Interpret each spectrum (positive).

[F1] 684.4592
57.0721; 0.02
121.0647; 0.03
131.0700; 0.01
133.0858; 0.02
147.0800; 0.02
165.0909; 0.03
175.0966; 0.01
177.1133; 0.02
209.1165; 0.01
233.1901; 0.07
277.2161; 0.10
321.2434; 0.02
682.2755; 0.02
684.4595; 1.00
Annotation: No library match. Ranked ion formulas (unconfirmed): C37H67NO8P+, score 0.32. tR 3.2 min.

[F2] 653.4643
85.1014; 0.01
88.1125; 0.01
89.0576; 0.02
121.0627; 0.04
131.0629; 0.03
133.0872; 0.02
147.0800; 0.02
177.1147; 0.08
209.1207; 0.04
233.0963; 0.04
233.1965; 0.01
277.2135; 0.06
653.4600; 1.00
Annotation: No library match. No formula scored well. Low-mass fragments fit 88.1125 C5H14N+, 85.1014 C6H13+. tR 3.5 min.

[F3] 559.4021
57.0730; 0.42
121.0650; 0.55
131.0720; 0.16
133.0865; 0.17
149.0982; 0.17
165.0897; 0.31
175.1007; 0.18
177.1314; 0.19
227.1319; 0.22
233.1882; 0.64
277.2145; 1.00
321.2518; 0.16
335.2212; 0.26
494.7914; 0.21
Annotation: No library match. No formula scored well. tR 3.5 min.

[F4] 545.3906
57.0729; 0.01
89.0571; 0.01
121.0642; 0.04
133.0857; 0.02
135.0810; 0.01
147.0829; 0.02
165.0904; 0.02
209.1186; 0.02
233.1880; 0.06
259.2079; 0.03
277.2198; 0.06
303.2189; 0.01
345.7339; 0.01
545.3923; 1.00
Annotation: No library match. No formula scored well. Low-mass fragments fit 135.0810 C9H11O+. tR 3.7 min.

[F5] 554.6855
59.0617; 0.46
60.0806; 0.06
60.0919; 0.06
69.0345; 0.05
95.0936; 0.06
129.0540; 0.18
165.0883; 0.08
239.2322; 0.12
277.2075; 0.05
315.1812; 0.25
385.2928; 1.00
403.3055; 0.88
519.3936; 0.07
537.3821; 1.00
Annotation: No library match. No formula scored well. Low-mass fragments fit 69.0345 C4H5O+, 60.0806 C3H10N+. tR 3.8 min.

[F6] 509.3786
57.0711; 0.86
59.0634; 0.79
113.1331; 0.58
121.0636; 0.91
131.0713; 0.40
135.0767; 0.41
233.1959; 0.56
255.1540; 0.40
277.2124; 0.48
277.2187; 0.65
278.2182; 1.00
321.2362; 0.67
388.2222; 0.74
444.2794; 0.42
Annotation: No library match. No formula scored well. Low-mass fragments fit 113.1331 C8H17+, 57.0711 C4H9+. tR 3.9 min.

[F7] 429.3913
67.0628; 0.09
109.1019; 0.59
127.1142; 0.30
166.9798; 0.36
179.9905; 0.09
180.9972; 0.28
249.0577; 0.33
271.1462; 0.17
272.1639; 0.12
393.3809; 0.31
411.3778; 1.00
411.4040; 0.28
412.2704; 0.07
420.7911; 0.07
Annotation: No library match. No formula scored well. Low-mass fragments fit 109.1019 C8H13+. tR 4.6 min.

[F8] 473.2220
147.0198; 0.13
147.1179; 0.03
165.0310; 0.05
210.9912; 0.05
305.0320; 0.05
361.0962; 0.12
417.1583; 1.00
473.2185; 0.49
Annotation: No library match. Ranked ion formulas (unconfirmed): C23H39O6P2+, score 0.12. Precursor loses C4H8 to 417.1583. tR 4.6 min.

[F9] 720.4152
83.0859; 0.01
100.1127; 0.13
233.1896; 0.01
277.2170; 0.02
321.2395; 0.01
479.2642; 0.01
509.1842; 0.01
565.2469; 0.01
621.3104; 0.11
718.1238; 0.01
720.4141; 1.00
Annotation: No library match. Ranked ion formulas (unconfirmed): C35H62NO14+, score 0.33. Low-mass fragments fit 100.1127 C6H14N+, 83.0859 C6H11+. tR 4.7 min.

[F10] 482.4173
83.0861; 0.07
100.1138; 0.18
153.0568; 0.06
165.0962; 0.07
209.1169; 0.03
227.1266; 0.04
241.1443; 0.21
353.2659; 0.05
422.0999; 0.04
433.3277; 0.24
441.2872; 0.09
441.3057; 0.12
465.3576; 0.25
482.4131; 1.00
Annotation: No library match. No formula scored well. Low-mass fragments fit 83.0861 C6H11+. tR 4.8 min.

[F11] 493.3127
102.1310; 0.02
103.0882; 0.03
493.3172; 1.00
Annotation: The ion is C26H46NaO7+. Another ion of the same compound would help confirm this. tR 5.3 min.

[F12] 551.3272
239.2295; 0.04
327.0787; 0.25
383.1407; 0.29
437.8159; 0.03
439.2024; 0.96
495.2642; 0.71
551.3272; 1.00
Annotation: Tentatively bis(2,4-ditert-butylphenyl) phenyl phosphate, CC(C)(C)c1ccc(OP(=O)(Oc2ccccc2)Oc2ccc(C(C)(C)C)cc2C(C)(C)C)c(C(C)(C)C)c1 (C34H47O4P, [M+H]+). Likely class: Organic phosphoric acids and derivatives. tR 5.6 min.
Assigned peaks: m/z 551.3272 C34H48O4P+ precursor | m/z 495.2642 C30H40O4P+ | m/z 439.2024 C26H32O4P+ | m/z 383.1407 C22H24O4P+ | m/z 327.0787 C18H16O4P+
Chance of each structure for C34H47O4P [M+H]+: bis(2,4-ditert-butylphenyl) phenyl phosphate, CC(C)(C)c1ccc(OP(=O)(Oc2ccccc2)Oc2ccc(C(C)(C)C)cc2C(C)(C)C)c(C(C)(C)C)c1 0.55 | none of these 0.45

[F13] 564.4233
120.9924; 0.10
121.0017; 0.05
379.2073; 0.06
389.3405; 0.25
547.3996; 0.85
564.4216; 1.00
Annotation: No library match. Ranked ion formulas (unconfirmed): C33H58NO6+, score 0.77. Top candidate: [M+NH4]+ of C33H54O6. Under C33H58NO6+: peaks explained: 547.3996 C33H55O6+, 389.3405 C26H45O2+. Precursor loses NH3 to 547.3996. tR 5.9 min.

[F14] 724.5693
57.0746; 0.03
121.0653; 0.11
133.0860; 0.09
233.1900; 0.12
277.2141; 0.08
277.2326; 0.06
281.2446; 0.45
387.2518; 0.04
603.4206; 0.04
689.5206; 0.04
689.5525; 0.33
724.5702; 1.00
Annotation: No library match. Ranked ion formulas (unconfirmed): C40H79NNaO8+, score 0.14. Low-mass fragments fit 121.0653 C8H9O+. tR 5.9 min.

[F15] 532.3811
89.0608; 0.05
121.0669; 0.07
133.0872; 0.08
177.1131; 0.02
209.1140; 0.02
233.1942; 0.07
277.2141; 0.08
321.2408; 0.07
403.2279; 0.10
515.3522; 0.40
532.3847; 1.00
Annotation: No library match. No formula scored well. Precursor loses NH3 to 515.3522. Low-mass fragments fit 89.0608 C4H9O2+. tR 6.5 min.

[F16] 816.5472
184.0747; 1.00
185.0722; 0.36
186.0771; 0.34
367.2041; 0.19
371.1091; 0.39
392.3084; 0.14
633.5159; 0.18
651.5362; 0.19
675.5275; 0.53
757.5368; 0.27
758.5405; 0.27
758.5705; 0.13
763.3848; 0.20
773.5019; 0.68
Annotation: Ion formula probably C45H80NNaO8P+. Another ion of the same compound would help confirm this. tR 7.1 min.
Assigned peaks: m/z 773.5019 C43H75NaO8P+ | m/z 758.5405 C43H78NNaO6P+ | m/z 186.0771 C8H12NO4+ | m/z 184.0747 C12H10NO+

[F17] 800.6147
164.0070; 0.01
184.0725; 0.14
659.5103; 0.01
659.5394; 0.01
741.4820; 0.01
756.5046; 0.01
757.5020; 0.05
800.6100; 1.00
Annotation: Ion formula probably C45H87NO8P+. Likely class: Glycerophospholipids. tR 7.2 min.
Assigned peaks: m/z 800.6100 C45H87NO8P+ precursor | m/z 184.0725 C5H15NO4P+

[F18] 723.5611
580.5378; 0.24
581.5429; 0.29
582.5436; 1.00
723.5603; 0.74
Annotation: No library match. Ranked ion formulas (unconfirmed): C38H80N2O8P+, score 0.09. Precursor loses C2H8NO4P to 582.5436. tR 7.3 min.

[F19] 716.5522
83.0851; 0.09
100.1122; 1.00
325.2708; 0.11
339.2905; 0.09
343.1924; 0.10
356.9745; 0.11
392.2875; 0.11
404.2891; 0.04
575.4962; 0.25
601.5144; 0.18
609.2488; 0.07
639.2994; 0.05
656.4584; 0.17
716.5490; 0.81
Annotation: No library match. No formula scored well. Low-mass fragments fit 100.1122 C6H14N+, 83.0851 C6H11+. tR 7.5 min.

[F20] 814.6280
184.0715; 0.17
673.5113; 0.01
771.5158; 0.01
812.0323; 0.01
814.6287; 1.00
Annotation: Ion formula probably C46H89NO8P+. Likely class: Glycerophospholipids. tR 7.6 min.
Assigned peaks: m/z 814.6287 C46H89NO8P+ precursor | m/z 673.5113 C38H74O7P+

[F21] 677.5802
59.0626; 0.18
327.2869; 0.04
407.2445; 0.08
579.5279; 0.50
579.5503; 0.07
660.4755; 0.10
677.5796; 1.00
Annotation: Ion formula probably C41H77N2O5+. Another ion of the same compound would help confirm this. tR 7.7 min.
Assigned peaks: m/z 677.5796 C41H77N2O5+ precursor | m/z 579.5279 C39H67N2O+ | m/z 327.2869 C20H39O3+

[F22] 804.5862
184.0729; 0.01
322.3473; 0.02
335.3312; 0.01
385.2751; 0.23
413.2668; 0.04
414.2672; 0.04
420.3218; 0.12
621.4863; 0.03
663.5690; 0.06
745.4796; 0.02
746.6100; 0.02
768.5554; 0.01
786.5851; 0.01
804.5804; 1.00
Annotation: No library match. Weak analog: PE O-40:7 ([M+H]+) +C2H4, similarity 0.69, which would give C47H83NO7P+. No formula scored well. Precursor loses C2H8NO4P to 663.5690. tR 7.7 min.

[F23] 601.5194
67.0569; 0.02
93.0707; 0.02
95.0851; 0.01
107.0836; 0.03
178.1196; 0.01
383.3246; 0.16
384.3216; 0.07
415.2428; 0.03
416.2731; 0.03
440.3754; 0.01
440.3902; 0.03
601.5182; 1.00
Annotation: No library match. No formula scored well. Low-mass fragments fit 95.0851 C7H11+, 93.0707 C7H9+. tR 7.7 min.

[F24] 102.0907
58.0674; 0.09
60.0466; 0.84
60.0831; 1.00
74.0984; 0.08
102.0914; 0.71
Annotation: Ion formula probably C5H12NO+. tR 7.7 min.

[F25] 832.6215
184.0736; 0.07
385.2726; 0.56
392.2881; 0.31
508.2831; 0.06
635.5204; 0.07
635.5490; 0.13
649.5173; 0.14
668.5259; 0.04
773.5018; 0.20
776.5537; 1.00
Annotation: Ion formula probably C49H87NO7P+. Likely class: Glycerophospholipids. tR 8.0 min.
Assigned peaks: m/z 776.5537 C45H79NO7P+ | m/z 508.2831 C27H43NO6P+ | m/z 184.0736 C5H15NO4P+

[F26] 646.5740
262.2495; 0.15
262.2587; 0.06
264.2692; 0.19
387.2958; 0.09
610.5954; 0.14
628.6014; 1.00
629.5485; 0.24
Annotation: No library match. No formula scored well. Precursor loses NH3 to 629.5485, HCl to 610.5954. tR 8.1 min.

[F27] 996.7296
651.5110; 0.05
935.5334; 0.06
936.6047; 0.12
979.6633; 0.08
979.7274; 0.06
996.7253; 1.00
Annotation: The ion is C54H103NNaO13+. Another ion of the same compound would help confirm this. tR 8.1 min.

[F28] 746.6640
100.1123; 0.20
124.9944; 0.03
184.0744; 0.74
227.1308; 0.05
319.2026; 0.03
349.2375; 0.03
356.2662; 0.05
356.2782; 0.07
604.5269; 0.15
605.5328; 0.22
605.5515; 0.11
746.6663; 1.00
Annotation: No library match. Ranked ion formulas (unconfirmed): C47H88NO5+, score 0.69. Under C47H88NO5+: assigned ions: 605.5515 C39H73O4+, 604.5269 C38H70NO4+, 356.2782 C20H38NO4+, 349.2375 C21H33O4+, 319.2026 C23H27O+, 184.0744 C12H10NO+. tR 8.1 min.

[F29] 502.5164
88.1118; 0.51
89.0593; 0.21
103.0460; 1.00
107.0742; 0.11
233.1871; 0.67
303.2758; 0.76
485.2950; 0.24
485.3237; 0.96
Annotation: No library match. No formula scored well. Low-mass fragments fit 89.0593 C4H9O2+, 88.1118 C5H14N+. tR 8.4 min.

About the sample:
Species: Rattus norvegicus
Run details: treatment: rest (no exercise); method: positive mode; strain: high capacity runner (HCR); material: isolated skeletal muscle mitochondria (gastrocnemius)
Dataset: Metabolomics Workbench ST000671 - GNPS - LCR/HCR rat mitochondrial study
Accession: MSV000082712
